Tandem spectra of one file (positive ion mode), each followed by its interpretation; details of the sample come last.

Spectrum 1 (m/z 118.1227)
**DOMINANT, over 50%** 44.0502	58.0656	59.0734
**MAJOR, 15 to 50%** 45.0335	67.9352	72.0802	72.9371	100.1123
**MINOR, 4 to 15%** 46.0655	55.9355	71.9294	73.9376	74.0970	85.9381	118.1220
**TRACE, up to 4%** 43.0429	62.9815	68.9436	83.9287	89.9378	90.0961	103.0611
[M+H]+ of C6H15NO, probably N,N-Diethylethanolamine, CCN(CC)CCO. Class: Organonitrogen compounds.
Ranked candidates for C6H15NO [M+H]+: N,N-Diethylethanolamine, CCN(CC)CCO 0.83; other 0.17
Annotated peaks: 44.0502: C2H6N+ loss of C4H10O; 45.0335: C2H5O+ loss of C4H11N; 46.0655: C2H8N+ loss of C4H8O; 58.0656: C3H8N+ loss of C3H8O; 72.0802: C4H10N+ loss of C2H6O; 74.0970: C4H12N+ loss of C2H4O; 100.1123: C6H14N+ loss of H2O; 118.1220: precursor

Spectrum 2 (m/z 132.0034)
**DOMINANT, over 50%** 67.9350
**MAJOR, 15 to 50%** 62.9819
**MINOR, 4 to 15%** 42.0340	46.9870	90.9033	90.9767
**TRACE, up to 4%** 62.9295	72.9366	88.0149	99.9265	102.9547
Likely inorganic or metal-containing ion.

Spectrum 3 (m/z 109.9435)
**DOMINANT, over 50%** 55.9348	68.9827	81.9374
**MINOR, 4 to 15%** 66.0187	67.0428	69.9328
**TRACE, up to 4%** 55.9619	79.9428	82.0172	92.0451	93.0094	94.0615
Likely inorganic or metal-containing ion.

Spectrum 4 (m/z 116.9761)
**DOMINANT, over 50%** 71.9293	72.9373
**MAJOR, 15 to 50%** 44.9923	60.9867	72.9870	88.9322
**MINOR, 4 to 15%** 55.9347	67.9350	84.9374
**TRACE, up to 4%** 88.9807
Likely inorganic or metal-containing ion.

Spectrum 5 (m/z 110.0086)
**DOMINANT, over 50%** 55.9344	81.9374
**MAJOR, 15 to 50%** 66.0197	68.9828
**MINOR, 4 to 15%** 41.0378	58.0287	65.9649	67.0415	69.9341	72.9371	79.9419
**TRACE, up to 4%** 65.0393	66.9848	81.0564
Likely inorganic or metal-containing ion.

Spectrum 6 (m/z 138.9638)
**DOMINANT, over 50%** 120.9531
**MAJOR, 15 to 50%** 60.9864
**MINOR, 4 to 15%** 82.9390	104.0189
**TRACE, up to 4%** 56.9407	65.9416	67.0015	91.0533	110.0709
Likely inorganic or metal-containing ion.

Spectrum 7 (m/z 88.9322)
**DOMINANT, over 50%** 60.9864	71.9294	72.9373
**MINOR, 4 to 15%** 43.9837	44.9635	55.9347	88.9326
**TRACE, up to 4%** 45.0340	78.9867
Likely inorganic or metal-containing ion.

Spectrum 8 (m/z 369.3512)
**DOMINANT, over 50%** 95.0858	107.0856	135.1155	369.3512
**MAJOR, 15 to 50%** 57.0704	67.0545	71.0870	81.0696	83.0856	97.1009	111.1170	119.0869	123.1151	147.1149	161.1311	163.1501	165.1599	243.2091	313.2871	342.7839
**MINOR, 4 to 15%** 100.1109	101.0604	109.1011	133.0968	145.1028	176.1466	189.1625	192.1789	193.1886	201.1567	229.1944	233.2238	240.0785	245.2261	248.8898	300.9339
Ion formula C27H45+; adduct and structure open.

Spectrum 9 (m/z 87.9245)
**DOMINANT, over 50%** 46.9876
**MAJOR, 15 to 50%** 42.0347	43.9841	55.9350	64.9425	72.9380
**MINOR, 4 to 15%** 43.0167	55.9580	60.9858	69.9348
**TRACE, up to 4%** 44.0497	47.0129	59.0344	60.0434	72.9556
Likely inorganic or metal-containing ion.

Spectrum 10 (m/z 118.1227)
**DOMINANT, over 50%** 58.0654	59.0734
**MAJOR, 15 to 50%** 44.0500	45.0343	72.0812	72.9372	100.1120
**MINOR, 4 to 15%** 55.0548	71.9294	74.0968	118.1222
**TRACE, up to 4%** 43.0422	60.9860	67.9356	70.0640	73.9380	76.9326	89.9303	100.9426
[M+H]+ of C6H15NO, probably N,N-Diethylethanolamine, CCN(CC)CCO. Class: Organonitrogen compounds.
Ranked candidates for C6H15NO [M+H]+: N,N-Diethylethanolamine, CCN(CC)CCO 0.79; other 0.21
Annotated peaks: 44.0500: C2H6N+ loss of C4H10O; 45.0343: C2H5O+ loss of C4H11N; 55.0548: C4H7+ loss of C2H9NO; 58.0654: C3H8N+ loss of C3H8O; 72.0812: C4H10N+ loss of C2H6O; 74.0968: C4H12N+ loss of C2H4O; 100.1120: C6H14N+ loss of H2O; 118.1222: precursor

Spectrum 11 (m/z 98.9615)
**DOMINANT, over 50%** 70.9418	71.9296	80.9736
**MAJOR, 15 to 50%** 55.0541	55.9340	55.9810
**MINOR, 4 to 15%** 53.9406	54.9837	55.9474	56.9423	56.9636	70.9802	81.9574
Likely inorganic or metal-containing ion.

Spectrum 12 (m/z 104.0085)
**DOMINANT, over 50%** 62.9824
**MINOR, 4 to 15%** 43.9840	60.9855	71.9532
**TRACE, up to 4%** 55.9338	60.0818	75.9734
Likely inorganic or metal-containing ion.

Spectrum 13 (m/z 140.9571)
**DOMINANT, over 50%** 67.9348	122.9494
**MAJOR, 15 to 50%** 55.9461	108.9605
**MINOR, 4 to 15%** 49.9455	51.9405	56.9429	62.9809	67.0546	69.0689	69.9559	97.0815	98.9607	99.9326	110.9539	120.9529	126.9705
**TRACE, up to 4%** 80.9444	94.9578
Likely inorganic or metal-containing ion.

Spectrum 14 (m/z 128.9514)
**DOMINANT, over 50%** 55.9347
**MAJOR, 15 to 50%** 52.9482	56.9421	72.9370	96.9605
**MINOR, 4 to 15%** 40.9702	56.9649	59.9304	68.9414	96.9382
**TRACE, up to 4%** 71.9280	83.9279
Likely inorganic or metal-containing ion.

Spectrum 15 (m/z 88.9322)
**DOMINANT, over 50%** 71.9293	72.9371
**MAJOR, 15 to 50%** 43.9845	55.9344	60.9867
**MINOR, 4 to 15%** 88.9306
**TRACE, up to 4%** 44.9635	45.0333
Likely inorganic or metal-containing ion.

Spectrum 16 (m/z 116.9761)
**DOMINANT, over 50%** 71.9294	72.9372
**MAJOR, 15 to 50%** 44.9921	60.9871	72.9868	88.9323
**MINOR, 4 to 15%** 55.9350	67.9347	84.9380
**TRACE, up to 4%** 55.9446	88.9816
Likely inorganic or metal-containing ion.

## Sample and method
Sample origin: Homo sapiens
MS platform: 6545 Q-TOF LC/MS
Project: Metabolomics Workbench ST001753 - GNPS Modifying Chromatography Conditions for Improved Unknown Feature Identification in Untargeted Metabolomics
Keywords: GNPS
